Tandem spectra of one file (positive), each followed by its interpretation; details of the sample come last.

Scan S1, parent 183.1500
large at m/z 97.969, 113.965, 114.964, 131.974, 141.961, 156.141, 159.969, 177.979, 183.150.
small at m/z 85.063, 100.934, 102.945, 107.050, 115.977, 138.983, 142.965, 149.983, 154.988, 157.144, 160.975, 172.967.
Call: Ion formula C10H19N2O+; adduct and structure open. A better scan would help confirm this. Some main peaks are unassigned, so the spectrum may be mixed. RT = 120 s

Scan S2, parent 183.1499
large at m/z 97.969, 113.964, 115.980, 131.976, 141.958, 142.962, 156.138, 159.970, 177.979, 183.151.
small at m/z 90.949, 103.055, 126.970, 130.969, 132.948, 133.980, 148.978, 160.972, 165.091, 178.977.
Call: Ion C10H19N2O+, likely [M+H]+ of C10H18N2O; structure open. Some main peaks are unassigned, so the spectrum may be mixed. RT = 121 s

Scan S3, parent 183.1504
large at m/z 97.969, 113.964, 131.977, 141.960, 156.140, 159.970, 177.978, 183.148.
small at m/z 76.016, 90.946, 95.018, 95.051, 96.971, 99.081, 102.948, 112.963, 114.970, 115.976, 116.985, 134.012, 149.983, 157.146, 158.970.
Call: Best ion formula, uncertain: C10H19N2O+. A better scan would help confirm this. Some main peaks are unassigned, so the spectrum may be mixed. RT = 122 s

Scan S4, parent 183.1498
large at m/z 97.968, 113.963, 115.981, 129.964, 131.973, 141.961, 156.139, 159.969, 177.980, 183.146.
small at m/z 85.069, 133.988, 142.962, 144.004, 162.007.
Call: Best ion formula, uncertain: C10H19N2O+. A better scan would help confirm this. Some main peaks are unassigned, so the spectrum may be mixed. RT = 124 s

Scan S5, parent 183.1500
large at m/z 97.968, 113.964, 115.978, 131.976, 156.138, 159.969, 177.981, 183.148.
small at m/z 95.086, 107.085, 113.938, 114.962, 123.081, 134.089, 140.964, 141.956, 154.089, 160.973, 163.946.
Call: Ion C10H19N2O+, likely [M+H]+ of C10H18N2O; structure open. Some main peaks are unassigned, so the spectrum may be mixed. RT = 125 s

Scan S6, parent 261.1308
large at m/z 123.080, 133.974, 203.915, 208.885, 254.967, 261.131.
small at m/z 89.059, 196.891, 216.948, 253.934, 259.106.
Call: Ion formula C10H22NaO6+; adduct and structure open. This ion alone may not settle the call. RT = 125 s

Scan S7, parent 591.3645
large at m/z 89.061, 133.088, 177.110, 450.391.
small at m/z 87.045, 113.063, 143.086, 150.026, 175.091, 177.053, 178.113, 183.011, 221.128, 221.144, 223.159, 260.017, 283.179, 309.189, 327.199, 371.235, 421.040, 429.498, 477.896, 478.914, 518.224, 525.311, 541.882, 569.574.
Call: Fragments with one fitting formula: 143.086 C11H11+, 89.061 C4H9O2+. Possible markers: 89.061 (polyethylene glycol unit). RT = 127 s

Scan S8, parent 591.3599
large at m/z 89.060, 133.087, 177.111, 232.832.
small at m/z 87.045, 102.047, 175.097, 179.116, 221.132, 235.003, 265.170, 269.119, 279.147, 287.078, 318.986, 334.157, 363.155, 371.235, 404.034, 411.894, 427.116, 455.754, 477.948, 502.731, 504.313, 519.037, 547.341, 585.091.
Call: Ion formula C26H55O14+; adduct and structure open. A better scan would help confirm this. RT = 128 s

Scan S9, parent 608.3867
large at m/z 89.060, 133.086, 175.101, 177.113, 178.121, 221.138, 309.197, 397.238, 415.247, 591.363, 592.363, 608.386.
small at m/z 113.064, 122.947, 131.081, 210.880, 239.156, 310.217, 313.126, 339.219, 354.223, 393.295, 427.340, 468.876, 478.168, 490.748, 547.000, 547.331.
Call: Ion formula C26H58NO14+; adduct and structure open. A better scan would help confirm this. RT = 129 s

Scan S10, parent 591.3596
large at m/z 87.045, 89.061, 133.086 [C6H13O3+], 134.090, 177.113 [C8H17O4+], 591.357 [C26H55O14+ (precursor)].
small at m/z 165.068, 175.090, 177.082, 178.121, 195.126, 221.140, 225.010, 239.150, 265.170, 308.796, 309.148, 310.183, 353.215, 355.879, 371.237, 400.078, 415.232, 459.247, 468.977, 503.321, 538.826, 547.354.
Call: Ion formula C26H55O14+; adduct and structure open. Class: Organooxygen compounds. A better scan would help confirm this. (p = 0.97). RT = 130 s

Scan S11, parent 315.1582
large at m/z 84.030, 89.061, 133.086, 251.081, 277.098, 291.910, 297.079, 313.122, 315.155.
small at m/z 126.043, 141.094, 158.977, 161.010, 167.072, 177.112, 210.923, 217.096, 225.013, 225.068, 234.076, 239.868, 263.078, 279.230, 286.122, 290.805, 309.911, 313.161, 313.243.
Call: Fragments with one fitting formula: 133.086 C6H13O3+, 89.061 C4H9O2+. Possible markers: 133.086 (polyethylene glycol unit), 89.061 (polyethylene glycol unit). RT = 133 s

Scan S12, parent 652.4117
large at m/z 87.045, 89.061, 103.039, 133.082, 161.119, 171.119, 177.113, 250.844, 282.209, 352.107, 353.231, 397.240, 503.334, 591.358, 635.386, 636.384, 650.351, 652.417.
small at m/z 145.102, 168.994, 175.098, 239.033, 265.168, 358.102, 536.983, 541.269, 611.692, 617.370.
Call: Precursor loses NH3 to 635.386. Fragments with one fitting formula: 145.102 C11H13+, 103.039 C4H7O3+. RT = 135 s

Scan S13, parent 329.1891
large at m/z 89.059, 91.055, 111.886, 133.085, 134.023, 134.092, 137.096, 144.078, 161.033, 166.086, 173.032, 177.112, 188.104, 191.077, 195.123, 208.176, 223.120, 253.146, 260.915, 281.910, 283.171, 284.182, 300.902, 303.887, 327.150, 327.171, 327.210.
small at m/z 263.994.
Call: Fragments with one fitting formula: 91.055 C7H7+, 89.059 C4H9O2+. Possible markers: 91.055 (benzyl or tropylium), 89.059 (polyethylene glycol unit). RT = 136 s

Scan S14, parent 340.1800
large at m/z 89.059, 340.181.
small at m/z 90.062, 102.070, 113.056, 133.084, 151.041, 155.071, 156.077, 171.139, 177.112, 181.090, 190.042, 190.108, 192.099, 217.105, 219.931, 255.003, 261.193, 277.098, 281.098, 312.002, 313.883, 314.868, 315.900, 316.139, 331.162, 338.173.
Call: Fragments with one fitting formula: 171.139 C10H19O2+, 89.059 C4H9O2+. Possible markers: 89.059 (polyethylene glycol unit). RT = 137 s

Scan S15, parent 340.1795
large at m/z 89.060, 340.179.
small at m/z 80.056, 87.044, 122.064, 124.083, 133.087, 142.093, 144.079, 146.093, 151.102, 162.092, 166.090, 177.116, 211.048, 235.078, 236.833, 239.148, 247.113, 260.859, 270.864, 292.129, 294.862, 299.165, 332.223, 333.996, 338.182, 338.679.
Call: Fragments with one fitting formula: 89.060 C4H9O2+, 87.044 C4H7O2+. Possible markers: 89.060 (polyethylene glycol unit). RT = 138 s

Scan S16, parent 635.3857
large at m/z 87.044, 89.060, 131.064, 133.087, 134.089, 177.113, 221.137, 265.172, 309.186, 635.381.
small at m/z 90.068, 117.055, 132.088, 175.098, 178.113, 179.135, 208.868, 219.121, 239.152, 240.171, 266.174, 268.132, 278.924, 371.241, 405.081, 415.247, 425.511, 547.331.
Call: Ion formula C28H59O15+; adduct and structure open. A better scan would help confirm this. RT = 138 s

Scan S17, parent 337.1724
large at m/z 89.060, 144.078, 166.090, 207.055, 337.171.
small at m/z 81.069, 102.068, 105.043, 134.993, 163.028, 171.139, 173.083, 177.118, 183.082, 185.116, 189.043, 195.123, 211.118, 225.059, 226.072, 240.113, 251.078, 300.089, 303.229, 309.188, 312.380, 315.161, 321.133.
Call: Fragments with one fitting formula: 89.060 C4H9O2+, 81.069 C6H9+. Possible markers: 89.060 (polyethylene glycol unit). RT = 139 s

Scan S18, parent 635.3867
large at m/z 87.048, 89.060 [C4H9O2+ from *CCOCCO], 107.071 [C4H11O3+ from *OCCOCCO], 131.068, 133.086 [C6H13O3+ from *CCOCCOCCO], 177.114, 195.127, 221.151, 415.263, 480.675, 518.106, 635.387 [C28H59O15+ (precursor)].
small at m/z 159.105, 178.109, 214.046, 261.116, 270.969, 309.195, 334.974, 346.776, 353.107, 455.183, 486.924, 502.907, 503.289, 510.295, 592.352, 633.255.
Call: Likely HO-PEG14-OH, OCCOCCOCCOCCOCCOCCOCCOCCOCCOCCOCCOCCOCCOCCO (C28H58O15, [M+H]+). Class: Organooxygen compounds. (p = 0.83). RT = 139 s.
Candidates for C28H58O15 [M+H]+, with the chance of each: HO-PEG14-OH, OCCOCCOCCOCCOCCOCCOCCOCCOCCOCCOCCOCCOCCOCCO 0.83; not listed 0.17

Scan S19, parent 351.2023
large at m/z 89.060 [C4H9O2+], 124.079, 133.085 [C6H13O3+], 144.079, 166.092, 177.115, 283.172.
small at m/z 87.045, 89.918, 90.064, 107.068, 134.089, 155.061, 177.036, 187.107, 188.104, 189.140, 206.080, 210.113, 221.139 [C10H21O5+], 227.202, 235.104, 239.144, 257.247, 275.072, 327.213, 332.407, 349.186.
Call: Best ion formula, uncertain: C16H31O8+. A better scan would help confirm this. (p = 0.70). RT = 140 s.
Candidates for C16H30O8 [M+H]+, with the chance of each: OCCOCCOCCOCC#CCOCCOCCOCCO 0.06; C#COCCOCCOCCOCCOCCOCCOCCO 0.04; not listed 0.90

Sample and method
Organism or sample type: Homo sapiens
Instrument: maXis
Extract: 90% ethanol
Material: feces (swab extract)
Title: AMG 500 09202016
